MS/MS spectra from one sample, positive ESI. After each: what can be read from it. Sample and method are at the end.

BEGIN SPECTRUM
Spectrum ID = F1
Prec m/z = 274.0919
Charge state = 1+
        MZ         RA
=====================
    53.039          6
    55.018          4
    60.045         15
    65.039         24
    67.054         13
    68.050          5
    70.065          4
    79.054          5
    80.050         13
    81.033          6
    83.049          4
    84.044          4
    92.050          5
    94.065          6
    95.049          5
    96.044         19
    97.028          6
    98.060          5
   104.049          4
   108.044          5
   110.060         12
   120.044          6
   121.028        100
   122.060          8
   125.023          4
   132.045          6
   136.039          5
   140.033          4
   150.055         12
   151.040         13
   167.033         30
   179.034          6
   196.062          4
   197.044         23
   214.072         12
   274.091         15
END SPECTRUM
Low-mass fragments fit 122.060 C7H8NO+, 121.028 C7H5O2+, 120.044 C7H6NO+, 110.060 C6H8NO+, 98.060 C5H8NO+, 97.028 C5H5O2+, 96.044 C5H6NO+, 95.049 C6H7O+, 94.065 C6H8N+, 92.050 C6H6N+, 80.050 C5H6N+, 79.054 C6H7+, 67.054 C5H7+, 65.039 C5H5+, 60.045 C2H6NO+, 53.039 C4H5+. Observed at 674 s.

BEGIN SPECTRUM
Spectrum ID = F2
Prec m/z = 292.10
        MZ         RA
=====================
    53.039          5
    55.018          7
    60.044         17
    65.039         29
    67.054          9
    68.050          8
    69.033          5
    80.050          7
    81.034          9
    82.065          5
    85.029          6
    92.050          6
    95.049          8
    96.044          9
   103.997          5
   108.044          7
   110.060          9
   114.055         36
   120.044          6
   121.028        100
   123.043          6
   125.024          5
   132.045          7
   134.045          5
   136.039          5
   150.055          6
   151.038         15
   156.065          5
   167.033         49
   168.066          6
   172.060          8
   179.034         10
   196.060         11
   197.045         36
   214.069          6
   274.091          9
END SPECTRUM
Low-mass fragments fit 168.066 C8H10NO3+, 121.028 C7H5O2+, 120.044 C7H6NO+, 114.055 C5H8NO2+, 110.060 C6H8NO+, 108.044 C6H6NO+, 96.044 C5H6NO+, 95.049 C6H7O+, 92.050 C6H6N+, 85.029 C4H5O2+, 82.065 C5H8N+, 81.034 C5H5O+, 80.050 C5H6N+, 69.033 C4H5O+, 68.050 C4H6N+, 67.054 C5H7+, 65.039 C5H5+, 60.044 C2H6NO+, 55.018 C3H3O+. Observed at 674 s.

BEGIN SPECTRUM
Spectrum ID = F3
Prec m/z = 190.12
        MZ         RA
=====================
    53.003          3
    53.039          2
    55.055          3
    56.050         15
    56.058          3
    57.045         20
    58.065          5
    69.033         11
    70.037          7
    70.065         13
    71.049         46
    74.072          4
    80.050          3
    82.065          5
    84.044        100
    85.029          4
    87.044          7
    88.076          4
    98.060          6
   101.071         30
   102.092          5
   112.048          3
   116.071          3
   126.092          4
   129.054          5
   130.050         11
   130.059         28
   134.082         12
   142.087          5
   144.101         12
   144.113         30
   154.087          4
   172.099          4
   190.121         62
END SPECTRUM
Low-mass fragments fit 144.113 C6H14N3O+, 134.082 C5H12NO3+, 130.050 C5H8NO3+, 129.054 C6H9O3+, 101.071 C4H9N2O+, 98.060 C5H8NO+, 87.044 C4H7O2+, 84.044 C4H6NO+, 82.065 C5H8N+, 71.049 C4H7O+, 70.065 C4H8N+, 69.033 C4H5O+, 58.065 C3H8N+, 57.045 C2H5N2+, 56.050 C3H6N+. Observed at 675 s.

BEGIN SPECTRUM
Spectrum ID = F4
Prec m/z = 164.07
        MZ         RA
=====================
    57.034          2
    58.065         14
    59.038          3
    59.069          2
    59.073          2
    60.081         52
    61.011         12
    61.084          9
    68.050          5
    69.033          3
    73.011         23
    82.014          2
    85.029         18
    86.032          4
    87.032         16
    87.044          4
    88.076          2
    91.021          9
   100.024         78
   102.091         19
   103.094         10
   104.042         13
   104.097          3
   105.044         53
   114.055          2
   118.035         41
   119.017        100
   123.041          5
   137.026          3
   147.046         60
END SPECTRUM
Low-mass fragments fit 102.091 C5H12NO+, 85.029 C4H5O2+, 60.081 C3H10N+, 58.065 C3H8N+. Observed at 675 s.

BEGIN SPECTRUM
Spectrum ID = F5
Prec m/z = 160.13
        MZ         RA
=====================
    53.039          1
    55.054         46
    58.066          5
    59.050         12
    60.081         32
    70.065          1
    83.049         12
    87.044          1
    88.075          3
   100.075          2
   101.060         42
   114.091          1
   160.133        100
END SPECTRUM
Low-mass fragments fit 88.075 C4H10NO+. Observed at 675 s.

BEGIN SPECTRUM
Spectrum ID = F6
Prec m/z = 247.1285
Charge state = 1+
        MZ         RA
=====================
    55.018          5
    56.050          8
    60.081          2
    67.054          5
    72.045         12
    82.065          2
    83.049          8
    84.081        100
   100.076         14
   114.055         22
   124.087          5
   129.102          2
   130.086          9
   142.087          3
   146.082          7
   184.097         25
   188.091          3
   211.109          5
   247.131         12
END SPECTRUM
Low-mass fragments fit 130.086 C6H12NO2+, 114.055 C5H8NO2+, 100.076 C5H10NO+, 84.081 C5H10N+, 83.049 C5H7O+, 72.045 C3H6NO+, 56.050 C3H6N+. Observed at 676 s.

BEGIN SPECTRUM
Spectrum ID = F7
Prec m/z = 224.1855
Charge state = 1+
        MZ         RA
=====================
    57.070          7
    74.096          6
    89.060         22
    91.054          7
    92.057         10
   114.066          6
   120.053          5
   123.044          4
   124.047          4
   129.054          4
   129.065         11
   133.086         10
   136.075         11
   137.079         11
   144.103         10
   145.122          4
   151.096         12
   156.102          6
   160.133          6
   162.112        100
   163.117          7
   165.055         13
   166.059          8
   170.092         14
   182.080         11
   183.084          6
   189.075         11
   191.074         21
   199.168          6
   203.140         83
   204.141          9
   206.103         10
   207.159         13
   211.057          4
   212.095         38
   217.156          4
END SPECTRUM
Low-mass fragments fit 74.096 C4H12N+. Observed at 677 s.

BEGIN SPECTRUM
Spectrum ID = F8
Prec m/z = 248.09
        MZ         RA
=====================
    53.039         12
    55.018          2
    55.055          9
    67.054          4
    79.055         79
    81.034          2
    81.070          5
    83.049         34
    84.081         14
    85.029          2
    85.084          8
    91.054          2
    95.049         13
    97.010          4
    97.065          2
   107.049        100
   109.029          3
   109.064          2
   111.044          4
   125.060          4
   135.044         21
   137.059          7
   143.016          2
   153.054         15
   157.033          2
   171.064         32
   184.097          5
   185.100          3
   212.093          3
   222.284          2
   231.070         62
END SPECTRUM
Low-mass fragments fit 107.049 C7H7O+, 95.049 C6H7O+, 84.081 C5H10N+, 83.049 C5H7O+, 79.055 C6H7+, 55.055 C4H7+, 53.039 C4H5+. Observed at 677 s.

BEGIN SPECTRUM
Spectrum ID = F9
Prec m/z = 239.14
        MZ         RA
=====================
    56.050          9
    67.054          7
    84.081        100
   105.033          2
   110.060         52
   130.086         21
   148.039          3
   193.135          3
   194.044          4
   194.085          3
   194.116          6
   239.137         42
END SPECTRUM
Low-mass fragments fit 130.086 C6H12NO2+, 110.060 C6H8NO+, 84.081 C5H10N+, 67.054 C5H7+, 56.050 C3H6N+. Observed at 678 s.

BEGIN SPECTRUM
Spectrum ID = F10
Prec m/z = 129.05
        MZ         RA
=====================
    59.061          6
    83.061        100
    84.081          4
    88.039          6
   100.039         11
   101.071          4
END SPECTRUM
Low-mass fragments fit 83.061 C4H7N2+, 59.061 C2H7N2+. Observed at 678 s.

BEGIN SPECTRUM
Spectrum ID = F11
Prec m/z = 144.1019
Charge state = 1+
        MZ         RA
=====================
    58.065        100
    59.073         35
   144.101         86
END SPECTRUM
Low-mass fragments fit 58.065 C3H8N+. Observed at 678 s.

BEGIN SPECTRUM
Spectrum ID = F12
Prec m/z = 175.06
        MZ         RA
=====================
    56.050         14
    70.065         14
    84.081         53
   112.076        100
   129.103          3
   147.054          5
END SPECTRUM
Low-mass fragments fit 112.076 C6H10NO+, 70.065 C4H8N+, 56.050 C3H6N+. Observed at 679 s.

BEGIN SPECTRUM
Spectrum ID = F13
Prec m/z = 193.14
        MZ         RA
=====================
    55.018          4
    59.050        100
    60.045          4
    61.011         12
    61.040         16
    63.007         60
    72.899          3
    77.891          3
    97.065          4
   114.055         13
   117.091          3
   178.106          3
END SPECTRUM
No annotation. Observed at 679 s.

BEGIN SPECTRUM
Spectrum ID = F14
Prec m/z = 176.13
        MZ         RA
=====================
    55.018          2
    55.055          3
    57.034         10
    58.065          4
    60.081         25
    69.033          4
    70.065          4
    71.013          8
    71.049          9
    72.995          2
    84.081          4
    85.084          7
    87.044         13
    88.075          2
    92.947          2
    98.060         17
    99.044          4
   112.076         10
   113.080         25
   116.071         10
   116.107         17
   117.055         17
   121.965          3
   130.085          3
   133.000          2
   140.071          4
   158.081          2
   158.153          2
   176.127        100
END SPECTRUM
Low-mass fragments fit 117.055 C5H9O3+, 116.071 C5H10NO2+, 87.044 C4H7O2+, 84.081 C5H10N+, 71.049 C4H7O+, 60.081 C3H10N+, 58.065 C3H8N+, 57.034 C3H5O+, 55.055 C4H7+. Observed at 679 s.

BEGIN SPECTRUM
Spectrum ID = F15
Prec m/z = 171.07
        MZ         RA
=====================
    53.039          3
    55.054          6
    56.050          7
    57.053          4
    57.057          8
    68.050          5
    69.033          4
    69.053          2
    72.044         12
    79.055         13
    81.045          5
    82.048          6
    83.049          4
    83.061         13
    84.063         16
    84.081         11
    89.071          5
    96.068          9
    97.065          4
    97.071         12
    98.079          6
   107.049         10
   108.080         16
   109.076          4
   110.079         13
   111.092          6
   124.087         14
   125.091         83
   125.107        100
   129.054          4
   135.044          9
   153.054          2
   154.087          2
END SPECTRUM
Low-mass fragments fit 124.087 C6H10N3+, 111.092 C6H11N2+, 108.080 C7H10N+, 84.081 C5H10N+, 83.061 C4H7N2+, 81.045 C4H5N2+, 79.055 C6H7+, 56.050 C3H6N+, 55.054 C4H7+. Observed at 679 s.

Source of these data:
Source: Homo sapiens
Mass spectrometer: Q Exactive
Study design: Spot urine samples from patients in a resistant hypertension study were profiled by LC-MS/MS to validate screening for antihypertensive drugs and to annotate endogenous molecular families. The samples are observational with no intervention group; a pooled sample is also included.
Method: pHILIC, Q Exactive, positive mode MS/MS
Clinical group: resistant hypertension patients
Material: urine
Smoking: NonSmoker
Extract: chloroform/methanol/water (1:3:1)
Title: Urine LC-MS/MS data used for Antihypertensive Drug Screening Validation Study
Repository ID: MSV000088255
